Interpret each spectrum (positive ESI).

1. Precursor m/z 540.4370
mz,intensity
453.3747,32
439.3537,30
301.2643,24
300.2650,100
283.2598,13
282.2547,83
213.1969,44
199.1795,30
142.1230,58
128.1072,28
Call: Low-mass fragments fit 142.1230 C8H16NO+, 128.1072 C7H14NO+. No confident formula. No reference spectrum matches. RT = 5.8 min

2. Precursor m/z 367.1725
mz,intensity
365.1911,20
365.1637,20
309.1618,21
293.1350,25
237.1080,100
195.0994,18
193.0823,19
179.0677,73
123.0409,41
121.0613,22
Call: Ion C17H28NaO7+, likely [M+Na]+ of C17H28O7; structure open. A better scan would help confirm this. RT = 10.1 min.
Annotated peaks: 121.0613: C6H10NaO+ | 179.0677: C8H12NaO3+ | 193.0823: C9H14NaO3+ | 195.0994: C9H16NaO3+ | 237.1080: C11H18NaO4+ | 293.1350: C14H22NaO5+ loss of C3H6O2

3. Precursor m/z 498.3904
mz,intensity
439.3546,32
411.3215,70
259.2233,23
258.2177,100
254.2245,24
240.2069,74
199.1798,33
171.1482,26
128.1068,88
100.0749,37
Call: Ion formula probably C27H52N3O5+. RT = 5.2 min.
Annotated peaks: 100.0749: C5H10NO+ | 128.1068: C7H14NO+ | 171.1482: C9H19N2O+ | 199.1798: C11H23N2O+ | 240.2069: C13H26N3O+ | 258.2177: C13H28N3O2+ | 411.3215: C23H43N2O4+ loss of C4H9NO | 439.3546: C25H47N2O4+ loss of C2H5NO

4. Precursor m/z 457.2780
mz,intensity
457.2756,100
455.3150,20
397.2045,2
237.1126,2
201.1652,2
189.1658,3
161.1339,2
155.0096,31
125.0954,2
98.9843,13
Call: Tentatively Bis[2-(2-butoxyethoxy)ethyl] hexandioate, CCCCOCCOCCOC(=O)CCCCC(=O)OCCOCCOCCCC (C22H42O8, [M+Na]+). This ion alone may not settle the call. RT = 6.6 min.
Annotated peaks: 125.0954: C8H13O+ | 237.1126: C13H17O4+ | 457.2756: precursor

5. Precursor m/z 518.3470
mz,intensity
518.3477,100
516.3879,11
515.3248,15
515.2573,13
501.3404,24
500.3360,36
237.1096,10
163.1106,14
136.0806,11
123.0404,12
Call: Ion formula probably C30H48NO6+. RT = 5.2 min

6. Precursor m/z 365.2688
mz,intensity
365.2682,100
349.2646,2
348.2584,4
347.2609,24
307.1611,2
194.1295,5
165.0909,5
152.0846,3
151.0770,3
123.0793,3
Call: Ion formula probably C22H37O4+. A better scan would help confirm this. RT = 6.6 min

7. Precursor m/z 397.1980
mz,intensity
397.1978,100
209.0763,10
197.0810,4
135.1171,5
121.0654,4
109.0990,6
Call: Ion formula probably C22H30NaO5+. RT = 6.4 min.
Possible structures for C22H30O5 [M+Na]+ (probability): CC1OCC2(C)C(CCC3(C)C(C=CC4=CCOC4=O)C4(CCC23)CO4)O1: 11% | not listed: 89%
Annotated peaks: 121.0654: C8H9O+ | 135.1171: C10H15+ | 197.0810: C10H13O4+ | 397.1978: precursor

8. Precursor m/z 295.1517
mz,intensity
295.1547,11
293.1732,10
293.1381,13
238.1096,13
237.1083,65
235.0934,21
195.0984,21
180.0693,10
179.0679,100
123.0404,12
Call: No confident formula. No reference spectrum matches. RT = 9.5 min

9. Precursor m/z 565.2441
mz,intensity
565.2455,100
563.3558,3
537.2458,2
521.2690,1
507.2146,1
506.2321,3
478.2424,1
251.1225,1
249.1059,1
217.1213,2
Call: Ion formula probably C33H33N4O5+. RT = 7.0 min

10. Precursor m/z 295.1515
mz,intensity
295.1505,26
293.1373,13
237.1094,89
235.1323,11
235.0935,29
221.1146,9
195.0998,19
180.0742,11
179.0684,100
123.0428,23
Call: Ion formula probably C14H24NaO5+. RT = 10.1 min.
Possible structures for C14H24O5 [M+Na]+ (probability): 1,2-bis[(4S)-2,2-dimethyl-1,3-dioxolan-4-yl]but-3-en-2-ol, C=CC(O)(CC1COC(C)(C)O1)C1COC(C)(C)O1: 16% | not listed: 84%
Annotated peaks: 179.0684: C8H12NaO3+ | 195.0998: C9H16NaO3+ | 221.1146: C11H18NaO3+ loss of C3H6O2 | 235.0935: C11H16NaO4+ loss of C3H8O | 235.1323: C14H19O3+ loss of H5NaO2 | 237.1094: C11H18NaO4+ loss of C3H6O | 295.1505: precursor

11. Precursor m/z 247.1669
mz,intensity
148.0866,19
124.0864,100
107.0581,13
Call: Ion formula probably C12H19N6+. RT = 8.2 min.
Annotated peaks: 124.0864: C6H10N3+ | 148.0866: C8H10N3+ loss of C4H9N3

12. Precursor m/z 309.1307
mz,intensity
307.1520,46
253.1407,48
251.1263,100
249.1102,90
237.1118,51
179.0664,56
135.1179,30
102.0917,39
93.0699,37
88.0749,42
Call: Ion formula probably C14H22NaO6+. A better scan would help confirm this. RT = 9.1 min.
Annotated peaks: 93.0699: C7H9+ | 179.0664: C8H12NaO3+ | 237.1118: C13H17O4+ loss of CH5NaO2 | 249.1102: C12H18NaO4+ loss of C2H4O2 | 253.1407: C12H22NaO4+ loss of C2O2

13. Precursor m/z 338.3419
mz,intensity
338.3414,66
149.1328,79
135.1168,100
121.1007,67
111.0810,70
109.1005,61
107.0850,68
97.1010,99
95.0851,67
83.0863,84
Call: Ion C22H44NO+, likely [M+H]+ of C22H43NO; structure open. Class: Fatty Acyls. RT = 9.6 min.
Annotated peaks: 83.0863: C6H11+ | 95.0851: C7H11+ | 97.1010: C7H13+ | 107.0850: C8H11+ | 109.1005: C8H13+ | 111.0810: C7H11O+ | 121.1007: C9H13+ | 135.1168: C10H15+ | 149.1328: C11H17+ | 338.3414: precursor

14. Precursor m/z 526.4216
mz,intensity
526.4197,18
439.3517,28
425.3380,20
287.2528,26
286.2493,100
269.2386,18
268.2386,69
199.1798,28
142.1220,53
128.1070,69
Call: Ion C29H56N3O5+, likely [M+H]+ of C29H55N3O5; structure open. RT = 5.6 min.
Annotated peaks: 128.1070: C7H14NO+ | 142.1220: C8H16NO+ | 199.1798: C11H23N2O+ | 268.2386: C15H30N3O+ | 286.2493: C15H32N3O2+ | 425.3380: C24H45N2O4+ | 439.3517: C25H47N2O4+ loss of C4H9NO | 526.4197: precursor

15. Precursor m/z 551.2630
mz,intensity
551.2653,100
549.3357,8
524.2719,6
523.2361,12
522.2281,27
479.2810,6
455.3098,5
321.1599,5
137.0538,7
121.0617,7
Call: Ion formula probably C33H35N4O4+. Class: Tetrapyrroles and derivatives. A better scan would help confirm this. RT = 7.1 min.
Possible structures for C33H34N4O4 [M+H]+ (probability): CCCC1=C(C)c2cc3nc(cc4[nH]c(cc5[nH]c6c(c1n2)C(=O)OC(=O)c6c5C)C(CC)C4C)C(C(C)=O)=C3C: 12% | CCC1=C(C)C2=NC1=CC1=NC3=C(C(=O)OC(=O)C3=C1C)C1=NC(=CC3=NC(=C2)C(CC)=C3C)C(C)C1CCCO (in silico): 3% | not listed: 85%
Annotated peaks: 321.1599: C20H21N2O2+ | 479.2810: C31H35N4O+ loss of C2O3 | 522.2281: C31H30N4O4+• | 523.2361: C31H31N4O4+ loss of C2H4 | 551.2653: precursor

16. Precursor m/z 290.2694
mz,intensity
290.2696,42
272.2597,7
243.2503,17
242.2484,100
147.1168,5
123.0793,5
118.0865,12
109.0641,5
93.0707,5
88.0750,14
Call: Ion C16H36NO3+, likely [M+H]+ of C16H35NO3; structure open. Class: Organonitrogen compounds. RT = 5.4 min.
Possible structures for C16H35NO3 [M+H]+ (probability): N,N-bis(2-hydroxyethyl)dodecan-1-amine oxide, CCCCCCCCCCCC[N+]([O-])(CCO)CCO: 46% | not listed: 54%
Annotated peaks: 88.0750: C4H10NO+ | 93.0707: C7H9+ | 109.0641: C7H9O+ | 118.0865: C5H12NO2+ | 123.0793: C8H11O+ | 147.1168: C11H15+ | 242.2484: C15H32NO+ loss of CH4O2 | 290.2696: precursor

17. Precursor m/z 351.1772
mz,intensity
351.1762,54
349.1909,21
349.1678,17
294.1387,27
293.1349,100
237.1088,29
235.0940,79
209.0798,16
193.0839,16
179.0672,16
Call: Ion C17H28NaO6+, likely [M+Na]+ of C17H28O6; structure open. RT = 9.8 min.
Annotated peaks: 179.0672: C8H12NaO3+ | 193.0839: C9H14NaO3+ | 209.0798: C11H13O4+ | 235.0940: C11H16NaO4+ | 237.1088: C11H18NaO4+ | 293.1349: C14H22NaO5+ loss of C3H6O | 351.1762: precursor

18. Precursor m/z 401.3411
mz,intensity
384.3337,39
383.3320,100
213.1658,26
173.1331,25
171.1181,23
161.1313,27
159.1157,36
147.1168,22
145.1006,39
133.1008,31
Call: Ion C27H45O2+, likely [M+H]+ of C27H44O2; structure open. Class: Steroids and steroid derivatives. RT = 5.5 min.
Annotated peaks: 133.1008: C10H13+ | 145.1006: C11H13+ | 147.1168: C11H15+ | 159.1157: C12H15+ | 161.1313: C12H17+ | 173.1331: C13H17+ | 383.3320: C27H43O+ loss of H2O

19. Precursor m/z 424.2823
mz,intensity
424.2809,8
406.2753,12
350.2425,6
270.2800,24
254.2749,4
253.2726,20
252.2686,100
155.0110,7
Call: Ion C20H43NO6P+, likely [M+H]+ of C20H42NO6P; structure open. Class: Glycerophospholipids. RT = 6.3 min.
Annotated peaks: 155.0110: C3H8O5P+ | 252.2686: C17H34N+ | 270.2800: C17H36NO+ | 424.2809: precursor

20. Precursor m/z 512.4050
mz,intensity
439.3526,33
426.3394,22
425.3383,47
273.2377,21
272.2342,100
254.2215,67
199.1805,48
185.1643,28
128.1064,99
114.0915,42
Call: Ion C28H54N3O5+, likely [M+H]+ of C28H53N3O5; structure open. Class: Fatty Acyls. RT = 5.3 min.
Annotated peaks: 114.0915: C6H12NO+ | 128.1064: C7H14NO+ | 185.1643: C10H21N2O+ | 199.1805: C11H23N2O+ | 254.2215: C14H28N3O+ | 425.3383: C24H45N2O4+ loss of C4H9NO | 439.3526: C25H47N2O4+ loss of C3H7NO

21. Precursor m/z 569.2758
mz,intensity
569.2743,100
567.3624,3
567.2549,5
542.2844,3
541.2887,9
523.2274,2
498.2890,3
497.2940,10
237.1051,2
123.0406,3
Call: Ion formula probably C33H37N4O5+. A better scan would help confirm this. RT = 6.3 min

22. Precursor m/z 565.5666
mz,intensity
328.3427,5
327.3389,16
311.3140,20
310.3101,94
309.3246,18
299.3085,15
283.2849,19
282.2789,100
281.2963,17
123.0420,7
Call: Likely N-[2-(hexadecanoylamino)ethyl]octadecanamide, CCCCCCCCCCCCCCCCCC(=O)NCCNC(=O)CCCCCCCCCCCCCCC or a close isomer (C36H72N2O2, [M+H]+). RT = 9.2 min.
Possible structures for C36H72N2O2 [M+H]+ (probability): N-[2-(hexadecanoylamino)ethyl]octadecanamide, CCCCCCCCCCCCCCCCCC(=O)NCCNC(=O)CCCCCCCCCCCCCCC: 72% | not listed: 28%
Annotated peaks: 281.2963: C18H37N2+ | 282.2789: C18H36NO+ | 309.3246: C20H41N2+ | 310.3101: C20H40NO+

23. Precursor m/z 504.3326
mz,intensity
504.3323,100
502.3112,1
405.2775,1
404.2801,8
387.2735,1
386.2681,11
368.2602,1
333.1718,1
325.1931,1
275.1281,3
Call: Ion formula probably C29H46NO6+. RT = 4.9 min.
Annotated peaks: 275.1281: C16H19O4+ | 386.2681: C24H36NO3+ | 404.2801: C24H38NO4+ | 405.2775: C28H37O2+ loss of CH9NO4 | 504.3323: precursor

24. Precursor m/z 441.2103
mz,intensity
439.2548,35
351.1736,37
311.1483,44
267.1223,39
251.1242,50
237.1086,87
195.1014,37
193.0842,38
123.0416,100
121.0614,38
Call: Ion C20H34NaO9+, likely [M+Na]+ of C20H34O9; structure open. A better scan would help confirm this. RT = 7.5 min.
Annotated peaks: 121.0614: C6H10NaO+ | 193.0842: C9H14NaO3+ | 195.1014: C11H15O3+ | 237.1086: C11H18NaO4+ | 251.1242: C12H20NaO4+ | 267.1223: C14H19O5+ | 311.1483: C16H23O6+

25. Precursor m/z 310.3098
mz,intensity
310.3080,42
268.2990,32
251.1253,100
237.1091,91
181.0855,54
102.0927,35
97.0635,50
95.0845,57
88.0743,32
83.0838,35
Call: Ion formula probably C20H40NO+. A better scan would help confirm this. RT = 9.2 min

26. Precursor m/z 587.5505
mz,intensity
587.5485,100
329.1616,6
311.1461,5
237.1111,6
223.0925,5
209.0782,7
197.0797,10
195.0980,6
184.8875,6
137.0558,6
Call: Ion formula probably C36H72N2NaO2+. This ion alone may not settle the call. RT = 9.1 min

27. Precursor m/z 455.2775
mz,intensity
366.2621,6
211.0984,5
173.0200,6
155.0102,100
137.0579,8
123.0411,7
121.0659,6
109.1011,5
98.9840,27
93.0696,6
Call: Ion C21H44O8P+, likely [M+H]+ of C21H43O8P; structure open. Class: Glycerophospholipids. RT = 6.5 min.
Annotated peaks: 93.0696: C7H9+ | 98.9840: H4O4P+ | 109.1011: C8H13+ | 155.0102: C3H8O5P+ | 173.0200: C3H10O6P+

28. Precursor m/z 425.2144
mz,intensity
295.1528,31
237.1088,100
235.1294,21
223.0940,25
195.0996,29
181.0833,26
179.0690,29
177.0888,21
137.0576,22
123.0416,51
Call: Ion C20H34NaO8+, likely [M+Na]+ of C20H34O8; structure open. RT = 9.9 min.
Annotated peaks: 137.0576: C6H10NaO2+ | 177.0888: C9H14NaO2+ | 179.0690: C10H11O3+ | 181.0833: C8H14NaO3+ | 195.0996: C9H16NaO3+ | 223.0940: C10H16NaO4+ | 235.1294: C12H20NaO3+ | 237.1088: C11H18NaO4+

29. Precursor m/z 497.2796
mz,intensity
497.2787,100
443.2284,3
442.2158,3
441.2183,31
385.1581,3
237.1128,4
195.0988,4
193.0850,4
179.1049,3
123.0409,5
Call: Tentatively Cc1c(C)c(S(=O)(=O)NC(N)=NCCCC(N)C(=O)OC(C)(C)C)c(C)c2c1OC(C)(C)CC2 (C24H40N4O5S, [M+H]+). A better scan would help confirm this. RT = 8.0 min.
Possible structures for C24H40N4O5S [M+H]+ (probability): Cc1c(C)c(S(=O)(=O)NC(N)=NCCCC(N)C(=O)OC(C)(C)C)c(C)c2c1OC(C)(C)CC2: 53% | not listed: 47%
Annotated peaks: 193.0850: C11H13O3+ | 195.0988: C9H13N3O2+• | 441.2183: C20H33N4O5S+ loss of C4H8 | 497.2787: precursor

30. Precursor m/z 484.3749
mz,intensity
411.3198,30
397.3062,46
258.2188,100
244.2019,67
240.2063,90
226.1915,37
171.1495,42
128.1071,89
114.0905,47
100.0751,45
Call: Low-mass fragments fit 171.1495 C9H19N2O+, 128.1071 C7H14NO+. Tentative formulas, best first: C26H50N3O5+, score 0.12. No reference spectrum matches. RT = 5.0 min

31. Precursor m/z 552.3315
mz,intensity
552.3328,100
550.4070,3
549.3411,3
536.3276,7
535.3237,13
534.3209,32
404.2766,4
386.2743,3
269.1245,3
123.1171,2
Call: Ion formula probably C33H46NO6+. A better scan would help confirm this. RT = 5.2 min.
Annotated peaks: 123.1171: C9H15+ | 404.2766: C24H38NO4+ | 534.3209: C33H44NO5+ loss of H2O | 552.3328: precursor

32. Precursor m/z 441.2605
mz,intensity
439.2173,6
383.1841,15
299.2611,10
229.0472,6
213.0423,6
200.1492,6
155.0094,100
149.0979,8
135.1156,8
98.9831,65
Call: Ion formula probably C20H42O8P+. RT = 6.2 min.
Annotated peaks: 98.9831: H4O4P+ | 135.1156: C10H15+ | 155.0094: C3H8O5P+ | 229.0472: C6H14O7P+ | 383.1841: C16H32O8P+ loss of C4H10

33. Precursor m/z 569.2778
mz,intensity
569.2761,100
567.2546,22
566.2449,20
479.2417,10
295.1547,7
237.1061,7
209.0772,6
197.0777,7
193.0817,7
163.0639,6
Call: Ion formula probably C33H37N4O5+. A better scan would help confirm this. RT = 7.1 min

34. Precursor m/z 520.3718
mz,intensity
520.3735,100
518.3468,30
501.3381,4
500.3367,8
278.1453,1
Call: Ion formula probably C32H51NNaO3+. This ion alone may not settle the call. RT = 5.2 min

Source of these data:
Source: Ceratotherium simum simum
MS platform: maXis
Preparation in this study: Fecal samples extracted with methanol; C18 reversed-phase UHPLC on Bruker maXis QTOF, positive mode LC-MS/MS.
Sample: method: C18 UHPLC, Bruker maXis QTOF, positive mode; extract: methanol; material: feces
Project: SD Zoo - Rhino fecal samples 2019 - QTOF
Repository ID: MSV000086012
